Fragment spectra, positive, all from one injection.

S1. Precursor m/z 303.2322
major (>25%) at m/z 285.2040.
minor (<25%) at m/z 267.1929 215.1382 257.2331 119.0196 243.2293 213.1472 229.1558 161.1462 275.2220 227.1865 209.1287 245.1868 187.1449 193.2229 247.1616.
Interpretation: The ion is C20H31O2+. This scan alone may not settle the call. Some main peaks are unassigned, so the spectrum may be mixed. Retention 352 s.

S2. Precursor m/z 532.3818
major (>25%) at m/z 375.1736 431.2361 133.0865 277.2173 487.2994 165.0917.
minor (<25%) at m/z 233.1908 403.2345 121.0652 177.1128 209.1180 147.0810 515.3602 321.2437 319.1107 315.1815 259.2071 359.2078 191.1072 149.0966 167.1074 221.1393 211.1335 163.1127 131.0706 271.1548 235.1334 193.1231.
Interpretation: Low-mass fragments fit 165.0917 C10H13O2+, 133.0865 C6H13O3+, 121.0652 C8H9O+. Formula: undetermined. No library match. Retention 352 s.

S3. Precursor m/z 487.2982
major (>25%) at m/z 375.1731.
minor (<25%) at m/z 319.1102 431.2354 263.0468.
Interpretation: [M+H]+ of C29H43O4P; best candidate, uncertain: CC(C)(C)c1cc2c(c(C(C)(C)C)c1)OP(=O)(O)Oc1c(cc(C(C)(C)C)cc1C(C)(C)C)C2. Confidence 0.54. Retention 356 s.
Annotated peaks: m/z 431.2354 C25H36O4P+ loss of C4H8; m/z 375.1731 C21H28O4P+; m/z 319.1102 C17H20O4P+
Possible structures for C29H43O4P [M+H]+ (probability): CC(C)(C)c1cc2c(c(C(C)(C)C)c1)OP(=O)(O)Oc1c(cc(C(C)(C)C)cc1C(C)(C)C)C2, p=0.54; CC(C)(C)c1ccc2c(C(C)(C)C)c1Cc1c(C(C)(C)C)ccc(c1C(C)(C)C)OP(=O)(O)O2, p=0.04; COP1(=O)Oc2c(cc(C(C)(C)C)cc2C(C)(C)C)-c2cc(C(C)(C)C)cc(C(C)(C)C)c2O1, p=0.04; CC(C)(C)c1cc2c(c(C(C)(C)C)c1)Cc1c(cc(C(C)(C)C)cc1C(C)(C)C)OP(=O)(O)O2, p=0.04; something else, p=0.34

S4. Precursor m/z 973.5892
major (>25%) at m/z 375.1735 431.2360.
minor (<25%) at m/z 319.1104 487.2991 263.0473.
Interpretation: Ion formula probably C58H87O8P2+. Confidence 0.83. Retention 356 s.
Annotated peaks: m/z 487.2991 C29H44O4P+; m/z 431.2360 C25H36O4P+; m/z 375.1735 C21H28O4P+; m/z 319.1104 C17H20O4P+
Possible structures for C29H43O4P [2M+H]+ (probability): CC(C)(C)c1cc2c(c(C(C)(C)C)c1)OP(=O)(O)Oc1c(cc(C(C)(C)C)cc1C(C)(C)C)C2, p=0.30; something else, p=0.70

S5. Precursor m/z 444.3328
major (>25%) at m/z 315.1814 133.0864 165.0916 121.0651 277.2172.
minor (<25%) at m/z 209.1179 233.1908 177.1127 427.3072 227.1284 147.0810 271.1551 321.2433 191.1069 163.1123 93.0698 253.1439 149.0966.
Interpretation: [M+NH4]+ of C24H42O6, probably CC(C)(C)CC(C)(C)c1ccc(OCCOCCOCCOCCOCCO)cc1. Confidence 0.71. Retention 361 s.
Annotated peaks: m/z 427.3072 C24H43O6+ loss of NH3; m/z 315.1814 C16H27O6+ (*c1ccc(OCCOCCOCCOCCOCCO)cc1); m/z 271.1551 C14H23O5+; m/z 233.1908 C16H25O+ (*CCOc1ccc(C(C)(C)CC(C)(C)C)cc1); m/z 227.1284 C12H19O4+; m/z 209.1179 C12H17O3+; m/z 165.0916 C10H13O2+; m/z 147.0810 C10H11O+; m/z 121.0651 C8H9O+
Possible structures for C24H42O6 [M+NH4]+ (probability): CC(C)(C)CC(C)(C)c1ccc(OCCOCCOCCOCCOCCO)cc1, p=0.71; CCCCCC(C)(C)c1ccc(OCCOCCOCCOCCOCCO)cc1, p=0.04; something else, p=0.25

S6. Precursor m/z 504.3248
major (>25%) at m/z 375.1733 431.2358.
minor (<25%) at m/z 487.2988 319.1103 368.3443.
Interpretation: Ion formula probably C29H47NO4P+. Confidence 0.59. Retention 365 s.
Annotated peaks: m/z 487.2988 C29H44O4P+ loss of NH3; m/z 431.2358 C25H36O4P+ loss of C4H11N; m/z 375.1733 C21H28O4P+; m/z 319.1103 C17H20O4P+
Possible structures for C29H43O4P [M+NH4]+ (probability): CC(C)(C)c1cc2c(c(C(C)(C)C)c1)OP(=O)(O)Oc1c(cc(C(C)(C)C)cc1C(C)(C)C)C2, p=0.47; something else, p=0.53

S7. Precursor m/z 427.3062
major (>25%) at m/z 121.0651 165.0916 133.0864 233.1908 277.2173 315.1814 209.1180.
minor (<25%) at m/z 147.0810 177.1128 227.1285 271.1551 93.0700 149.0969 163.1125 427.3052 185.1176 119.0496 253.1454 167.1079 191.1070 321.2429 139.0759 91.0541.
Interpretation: [M+H]+ of C24H42O6; best candidate, uncertain: CC(C)(C)CC(C)(C)c1ccc(OCCOCCOCCOCCOCCO)cc1. Confidence 0.69. Retention 366 s.
Annotated peaks: m/z 427.3052 C24H43O6+ (precursor); m/z 315.1814 C16H27O6+; m/z 277.2173 C18H29O2+; m/z 271.1551 C14H23O5+; m/z 233.1908 C16H25O+; m/z 227.1285 C12H19O4+; m/z 209.1180 C12H17O3+; m/z 165.0916 C10H13O2+; m/z 147.0810 C10H11O+; m/z 121.0651 C8H9O+; m/z 93.0700 C7H9+
Possible structures for C24H42O6 [M+H]+ (probability): CC(C)(C)CC(C)(C)c1ccc(OCCOCCOCCOCCOCCO)cc1, p=0.69; CCCCCC(C)(C)c1ccc(OCCOCCOCCOCCOCCO)cc1, p=0.04; something else, p=0.27

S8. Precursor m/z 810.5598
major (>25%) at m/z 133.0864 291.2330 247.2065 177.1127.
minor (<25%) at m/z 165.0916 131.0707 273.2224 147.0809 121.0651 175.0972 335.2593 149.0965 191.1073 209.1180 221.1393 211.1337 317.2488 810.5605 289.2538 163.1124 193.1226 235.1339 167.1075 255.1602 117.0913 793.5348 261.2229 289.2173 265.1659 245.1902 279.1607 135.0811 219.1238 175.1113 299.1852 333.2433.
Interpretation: Tentatively CCCCCCCCCc1ccc(OCCOCCOCCOCCOCCOCCOCCOCCOCCOCCOCCOCCOCCO)cc1 or a related isomer (C41H76O14, [M+NH4]+). Confidence 0.53. Retention 368 s.
Annotated peaks: m/z 810.5605 C41H80NO14+ (precursor); m/z 335.2593 C21H35O3+; m/z 317.2488 C21H33O2+; m/z 291.2330 C19H31O2+; m/z 273.2224 C19H29O+; m/z 247.2065 C17H27O+; m/z 221.1393 C10H21O5+; m/z 211.1337 C12H19O3+; m/z 209.1180 C12H17O3+; m/z 191.1073 C12H15O2+; m/z 177.1127 C8H17O4+; m/z 175.0972 C8H15O4+; m/z 165.0916 C10H13O2+; m/z 149.0965 C10H13O+; m/z 147.0809 C10H11O+; m/z 133.0864 C6H13O3+; m/z 131.0707 C6H11O3+; m/z 121.0651 C8H9O+
Possible structures for C41H76O14 [M+NH4]+ (probability): CCCCCCCCCc1ccc(OCCOCCOCCOCCOCCOCCOCCOCCOCCOCCOCCOCCOCCO)cc1, p=0.38; CCC(C)CCC(CC)c1ccc(OCCOCCOCCOCCOCCOCCOCCOCCOCCOCCOCCOCCOCCO)cc1, p=0.06; CCCCCCC(C)(C)c1ccc(OCCOCCOCCOCCOCCOCCOCCOCCOCCOCCOCCOCCOCCO)cc1, p=0.05; CCCCCC(C)(CC)c1ccc(OCCOCCOCCOCCOCCOCCOCCOCCOCCOCCOCCOCCOCCO)cc1, p=0.04; something else, p=0.47

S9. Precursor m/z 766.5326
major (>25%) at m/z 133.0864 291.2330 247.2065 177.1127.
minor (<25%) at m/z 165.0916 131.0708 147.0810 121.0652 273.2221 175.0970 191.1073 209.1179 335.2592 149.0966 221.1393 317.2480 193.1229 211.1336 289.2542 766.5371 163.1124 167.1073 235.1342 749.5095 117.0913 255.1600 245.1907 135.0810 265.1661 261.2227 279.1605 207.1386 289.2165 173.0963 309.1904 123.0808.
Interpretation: Tentatively CCCCCCCCCc1ccc(OCCOCCOCCOCCOCCOCCOCCOCCOCCOCCOCCOCCO)cc1 or a related isomer (C39H72O13, [M+NH4]+). Confidence 0.53. Retention 372 s.
Annotated peaks: m/z 766.5371 C39H76NO13+ (precursor); m/z 335.2592 C21H35O3+; m/z 317.2480 C21H33O2+; m/z 291.2330 C19H31O2+; m/z 289.2542 C20H33O+; m/z 273.2221 C19H29O+; m/z 247.2065 C17H27O+; m/z 221.1393 C10H21O5+; m/z 211.1336 C12H19O3+; m/z 209.1179 C12H17O3+; m/z 193.1229 C12H17O2+; m/z 191.1073 C12H15O2+; m/z 177.1127 C8H17O4+; m/z 175.0970 C8H15O4+; m/z 165.0916 C10H13O2+; m/z 149.0966 C10H13O+; m/z 147.0810 C10H11O+; m/z 133.0864 C6H13O3+; m/z 131.0708 C6H11O3+; m/z 121.0652 C8H9O+
Possible structures for C39H72O13 [M+NH4]+ (probability): CCCCCCCCCc1ccc(OCCOCCOCCOCCOCCOCCOCCOCCOCCOCCOCCOCCO)cc1, p=0.36; CCC(C)CCC(CC)c1ccc(OCCOCCOCCOCCOCCOCCOCCOCCOCCOCCOCCOCCO)cc1, p=0.04; CCCCCCC(C)(C)c1ccc(OCCOCCOCCOCCOCCOCCOCCOCCOCCOCCOCCOCCO)cc1, p=0.03; something else, p=0.57

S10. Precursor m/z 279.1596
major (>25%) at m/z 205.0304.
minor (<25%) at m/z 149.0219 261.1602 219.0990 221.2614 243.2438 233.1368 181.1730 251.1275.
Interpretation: Ion formula probably C16H23O4+. Some main peaks are unassigned, so the spectrum may be mixed. Retention 375 s.

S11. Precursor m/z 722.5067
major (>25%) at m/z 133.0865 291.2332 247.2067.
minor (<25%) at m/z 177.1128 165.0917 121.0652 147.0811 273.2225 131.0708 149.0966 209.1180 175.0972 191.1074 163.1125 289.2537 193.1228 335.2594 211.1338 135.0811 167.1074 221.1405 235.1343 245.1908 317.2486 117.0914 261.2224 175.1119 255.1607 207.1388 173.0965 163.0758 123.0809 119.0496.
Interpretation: Tentatively CCCCCCCCCc1ccc(OCCOCCOCCOCCOCCOCCOCCOCCOCCOCCOCCO)cc1 or a related isomer (C37H68O12, [M+NH4]+). Confidence 0.53. Retention 375 s.
Annotated peaks: m/z 291.2332 C19H31O2+; m/z 289.2537 C20H33O+; m/z 273.2225 C19H29O+; m/z 247.2067 C17H27O+; m/z 209.1180 C12H17O3+; m/z 193.1228 C12H17O2+; m/z 191.1074 C12H15O2+; m/z 177.1128 C8H17O4+; m/z 175.0972 C8H15O4+; m/z 165.0917 C10H13O2+; m/z 163.1125 C11H15O+; m/z 149.0966 C10H13O+; m/z 147.0811 C10H11O+; m/z 133.0865 C6H13O3+; m/z 131.0708 C6H11O3+; m/z 121.0652 C8H9O+
Possible structures for C37H68O12 [M+NH4]+ (probability): CCCCCCCCCc1ccc(OCCOCCOCCOCCOCCOCCOCCOCCOCCOCCOCCO)cc1, p=0.39; CCCCCCC(C)(C)c1ccc(OCCOCCOCCOCCOCCOCCOCCOCCOCCOCCOCCO)cc1, p=0.05; CCC(C)CCC(CC)c1ccc(OCCOCCOCCOCCOCCOCCOCCOCCOCCOCCOCCO)cc1, p=0.05; CCCCCC(C)(CC)c1ccc(OCCOCCOCCOCCOCCOCCOCCOCCOCCOCCOCCO)cc1, p=0.04; something else, p=0.47

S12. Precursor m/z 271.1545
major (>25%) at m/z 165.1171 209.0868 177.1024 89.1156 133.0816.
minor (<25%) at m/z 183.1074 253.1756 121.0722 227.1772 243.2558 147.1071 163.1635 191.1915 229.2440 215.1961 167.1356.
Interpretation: The ion is C14H23O5+. This scan alone may not settle the call. Some main peaks are unassigned, so the spectrum may be mixed. Retention 376 s.

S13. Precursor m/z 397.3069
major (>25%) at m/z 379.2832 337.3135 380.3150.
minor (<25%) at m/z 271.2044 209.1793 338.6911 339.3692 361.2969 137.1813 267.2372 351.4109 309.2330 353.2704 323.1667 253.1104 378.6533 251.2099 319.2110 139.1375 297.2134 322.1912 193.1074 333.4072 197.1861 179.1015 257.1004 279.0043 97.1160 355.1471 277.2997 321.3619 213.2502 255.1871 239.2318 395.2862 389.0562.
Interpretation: Ion formula probably C22H41N2O4+. Another ion of the same compound would help confirm this. Retention 378 s.

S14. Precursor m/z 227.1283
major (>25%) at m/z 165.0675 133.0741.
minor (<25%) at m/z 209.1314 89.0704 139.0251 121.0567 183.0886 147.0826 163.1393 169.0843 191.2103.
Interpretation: The ion is C12H19O4+. This scan alone may not settle the call. Some main peaks are unassigned, so the spectrum may be mixed. Retention 381 s.

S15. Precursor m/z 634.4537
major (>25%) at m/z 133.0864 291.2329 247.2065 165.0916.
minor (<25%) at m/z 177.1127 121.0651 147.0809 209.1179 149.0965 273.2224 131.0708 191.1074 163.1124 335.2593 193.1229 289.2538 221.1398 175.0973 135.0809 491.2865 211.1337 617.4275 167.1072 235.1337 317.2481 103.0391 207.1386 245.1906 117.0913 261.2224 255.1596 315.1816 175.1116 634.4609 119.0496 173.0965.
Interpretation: [M+NH4]+ of C33H60O10; best candidate, uncertain: Nonoxynol-9, CCCCCCCCCc1ccc(OCCOCCOCCOCCOCCOCCOCCOCCOCCO)cc1. Confidence 0.52. Retention 381 s.
Annotated peaks: m/z 634.4609 C33H64NO10+ (precursor); m/z 335.2593 C21H35O3+; m/z 291.2329 C19H31O2+; m/z 273.2224 C19H29O+; m/z 247.2065 C17H27O+; m/z 209.1179 C12H17O3+; m/z 191.1074 C12H15O2+; m/z 177.1127 C8H17O4+; m/z 165.0916 C10H13O2+; m/z 163.1124 C11H15O+; m/z 149.0965 C10H13O+; m/z 147.0809 C10H11O+; m/z 133.0864 C6H13O3+; m/z 131.0708 C6H11O3+; m/z 121.0651 C8H9O+
Possible structures for C33H60O10 [M+NH4]+ (probability): Nonoxynol-9, CCCCCCCCCc1ccc(OCCOCCOCCOCCOCCOCCOCCOCCOCCO)cc1, p=0.52; CCC(C)CCC(CC)c1ccc(OCCOCCOCCOCCOCCOCCOCCOCCOCCO)cc1, p=0.07; CCC(C)CC(C)(CC)c1ccc(OCCOCCOCCOCCOCCOCCOCCOCCOCCO)cc1, p=0.06; CCCCCCC(C)(C)c1ccc(OCCOCCOCCOCCOCCOCCOCCOCCOCCO)cc1, p=0.05; something else, p=0.30

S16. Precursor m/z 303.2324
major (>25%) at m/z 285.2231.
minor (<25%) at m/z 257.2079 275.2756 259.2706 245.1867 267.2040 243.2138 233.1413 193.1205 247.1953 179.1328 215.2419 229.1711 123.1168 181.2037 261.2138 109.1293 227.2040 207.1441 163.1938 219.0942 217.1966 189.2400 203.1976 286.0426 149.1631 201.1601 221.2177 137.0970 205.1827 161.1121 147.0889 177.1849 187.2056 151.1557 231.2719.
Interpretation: Likely formula C20H30O2 ([M+H]+, ion C20H31O2+). Confidence 0.82. Retention 382 s.
Annotated peaks: m/z 285.2231 C20H29O+ loss of H2O; m/z 123.1168 C9H15+
Possible structures for C20H30O2 [M+H]+ (probability): Norethandrolone, CCC1(O)CCC2C3CCC4=CC(=O)CCC4C3CCC21C, p=0.10; Oxendolone, CCC1CC2C3CCC4=CC(=O)CCC4C3CCC2(C)C1O, p=0.07; something else, p=0.83

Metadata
Acquired on: LTQ Velos ETD
Run type: pooled QC
Method: lipidomics LC-MS/MS positive mode
Data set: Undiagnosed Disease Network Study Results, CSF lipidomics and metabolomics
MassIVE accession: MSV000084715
